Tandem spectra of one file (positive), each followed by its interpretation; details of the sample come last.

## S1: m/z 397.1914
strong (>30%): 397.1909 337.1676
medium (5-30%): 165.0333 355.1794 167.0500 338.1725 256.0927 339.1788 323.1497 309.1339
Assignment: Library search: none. Formula: undetermined. Precursor loses C2H2O to 355.1794. Retention 256 s.

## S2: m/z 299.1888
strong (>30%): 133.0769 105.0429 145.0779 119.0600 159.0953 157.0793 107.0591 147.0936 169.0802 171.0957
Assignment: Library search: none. Formula: undetermined. Retention 256 s.

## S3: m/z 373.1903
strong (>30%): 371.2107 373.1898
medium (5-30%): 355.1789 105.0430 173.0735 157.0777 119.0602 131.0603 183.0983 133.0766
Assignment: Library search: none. Formula: undetermined. Precursor loses H2O to 355.1789. Small ions: 119.0602 C7H7N2+. Retention 258 s.

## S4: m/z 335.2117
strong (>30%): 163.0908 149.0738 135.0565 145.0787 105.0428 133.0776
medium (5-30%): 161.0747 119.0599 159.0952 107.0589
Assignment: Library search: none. Formula: undetermined. Small ions: 119.0599 C7H7N2+. Retention 259 s.

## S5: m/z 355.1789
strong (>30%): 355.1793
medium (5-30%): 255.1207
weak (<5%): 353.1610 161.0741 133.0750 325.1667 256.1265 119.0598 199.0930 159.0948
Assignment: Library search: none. Formula: undetermined. Precursor loses CH2O to 325.1667. Small ions: 119.0598 C7H7N2+. Retention 265 s.

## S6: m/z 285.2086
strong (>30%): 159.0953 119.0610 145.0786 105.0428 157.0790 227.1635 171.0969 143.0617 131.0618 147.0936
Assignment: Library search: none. Formula: undetermined. Small ions: 119.0610 C7H7N2+. Retention 268 s.

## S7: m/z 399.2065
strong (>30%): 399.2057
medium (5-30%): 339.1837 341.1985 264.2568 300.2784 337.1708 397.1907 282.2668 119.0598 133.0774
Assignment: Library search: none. Formula: undetermined. Precursor loses C2H4O2 to 339.1837. Small ions: 119.0598 C7H7N2+. Retention 268 s.

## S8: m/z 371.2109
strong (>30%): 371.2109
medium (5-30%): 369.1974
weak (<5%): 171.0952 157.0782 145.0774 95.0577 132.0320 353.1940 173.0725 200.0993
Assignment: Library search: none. Formula: undetermined. Retention 268 s.

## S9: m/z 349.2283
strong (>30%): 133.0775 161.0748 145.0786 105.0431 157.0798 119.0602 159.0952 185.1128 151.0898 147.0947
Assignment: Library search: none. Formula: undetermined. Small ions: 119.0602 C7H7N2+. Retention 271 s.

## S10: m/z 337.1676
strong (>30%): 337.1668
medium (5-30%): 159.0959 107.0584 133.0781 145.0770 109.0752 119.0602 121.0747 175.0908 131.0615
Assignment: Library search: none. Formula: undetermined. Small ions: 119.0602 C7H7N2+. Retention 272 s.

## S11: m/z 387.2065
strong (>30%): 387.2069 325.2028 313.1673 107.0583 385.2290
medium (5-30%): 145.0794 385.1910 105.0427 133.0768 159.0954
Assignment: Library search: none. Formula: undetermined. Retention 273 s.

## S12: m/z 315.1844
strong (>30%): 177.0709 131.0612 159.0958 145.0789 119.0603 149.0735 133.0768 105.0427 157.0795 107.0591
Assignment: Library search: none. Formula: undetermined. Small ions: 119.0603 C7H7N2+. Retention 276 s.

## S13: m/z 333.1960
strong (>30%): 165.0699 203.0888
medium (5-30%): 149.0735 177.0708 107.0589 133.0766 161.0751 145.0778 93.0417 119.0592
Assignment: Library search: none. Formula: undetermined. Retention 283 s.

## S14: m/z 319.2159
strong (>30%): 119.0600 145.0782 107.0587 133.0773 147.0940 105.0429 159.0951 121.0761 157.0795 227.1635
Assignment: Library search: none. Formula: undetermined. Small ions: 119.0600 C7H7N2+. Retention 284 s.

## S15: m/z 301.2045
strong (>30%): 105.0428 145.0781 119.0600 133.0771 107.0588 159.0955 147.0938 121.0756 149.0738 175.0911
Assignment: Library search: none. Formula: undetermined. Retention 285 s.

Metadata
Sample origin: Sarcophyton glaucum
Acquired on: maXis
Latitude and longitude as deposited: 7.08 N, 134.26 E
Extract: dichloromethane-methanol (1:1)
Material: soft coral tissue, dried
Method: C18 reverse phase, ESI positive, maXis
Genotype: clade D
Study: Sarcophyton coral samples from Palau
Keywords: coral
